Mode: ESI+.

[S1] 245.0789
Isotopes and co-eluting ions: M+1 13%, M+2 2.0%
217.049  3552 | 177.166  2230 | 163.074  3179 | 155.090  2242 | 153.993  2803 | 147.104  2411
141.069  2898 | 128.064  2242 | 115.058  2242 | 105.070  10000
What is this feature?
Mass differences fit C2H4 to 217.049. By mass alone: 105.070 C8H9+. Eluted at 459 s. Collision energy 15.

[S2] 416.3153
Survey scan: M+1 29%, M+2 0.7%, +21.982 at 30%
342.290  2634 | 341.284  4199 <C24H37O+> | 323.271  10000 <C24H35+> | 199.147  3062 <C15H19+> | 159.117  3977 <C12H15+> | 149.132  2607 <C11H17+>
145.101  3762 <C11H13+> | 133.102  4944 <C10H13+> | 107.087  3157 | 105.070  4675 <C8H9+>
Identity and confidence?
Ion formula probably C26H42NO3+. Eluted at 451 s. Collision energy 15.

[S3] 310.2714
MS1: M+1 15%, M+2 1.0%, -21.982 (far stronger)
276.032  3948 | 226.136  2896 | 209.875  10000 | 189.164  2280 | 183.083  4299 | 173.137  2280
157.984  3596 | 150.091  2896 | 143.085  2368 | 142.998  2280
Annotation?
Ion formula probably C17H37NNaO2+. This ion alone may not settle the call. Much of the strong signal is not assigned to this ion. Eluted at 453 s. Collision energy 15.

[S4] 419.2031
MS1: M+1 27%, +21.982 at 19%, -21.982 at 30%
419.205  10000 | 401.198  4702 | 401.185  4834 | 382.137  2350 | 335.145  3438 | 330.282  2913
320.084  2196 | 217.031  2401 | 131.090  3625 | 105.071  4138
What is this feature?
Ion formula probably C21H32NaO7+. This spectrum alone may not be enough to confirm it. Much of the strong signal is not assigned to this ion. Eluted at 456 s. Collision energy 15.

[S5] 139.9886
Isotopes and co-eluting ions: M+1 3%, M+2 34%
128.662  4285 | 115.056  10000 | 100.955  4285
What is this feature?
Likely inorganic or metal-containing ion. A better scan would help confirm this. Eluted at 454 s. Collision energy 15.

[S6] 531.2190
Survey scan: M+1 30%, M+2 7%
531.219  10000 <precursor> | 485.214  786 <C25H34NaO8+> | 388.209  620 | 384.299  593 | 356.193  1925 | 355.190  5303
311.188  666 <C17H27O5+> | 309.180  2330 <C19H26NaO2+> | 295.831  757 | 224.890  730
Which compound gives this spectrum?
Ion formula probably C26H36NaO10+. Eluted at 460 s. Collision energy 15.

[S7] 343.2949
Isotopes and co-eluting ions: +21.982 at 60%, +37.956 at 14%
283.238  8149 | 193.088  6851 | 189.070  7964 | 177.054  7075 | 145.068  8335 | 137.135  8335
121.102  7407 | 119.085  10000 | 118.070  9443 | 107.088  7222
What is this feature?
Composition C19H39N2O3+; not identified further. A better scan would help confirm this. Much of the strong signal is not assigned to this ion. Eluted at 450 s. Collision energy 15.

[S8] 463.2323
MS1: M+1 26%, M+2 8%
446.160  1936 | 323.204  1936 | 297.194  1814 | 272.211  1774 | 217.127  1837 | 205.124  3508 <C13H17O2+>
191.106  10000 <C12H15O2+> | 165.090  1936 <C10H13O2+> | 123.007  2500 | 120.088  1774
Which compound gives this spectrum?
Ion formula probably C25H35O8+. A better scan would help confirm this. Eluted at 461 s. Collision energy 15.

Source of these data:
Acquired on: Waters SYNAPT G2-S
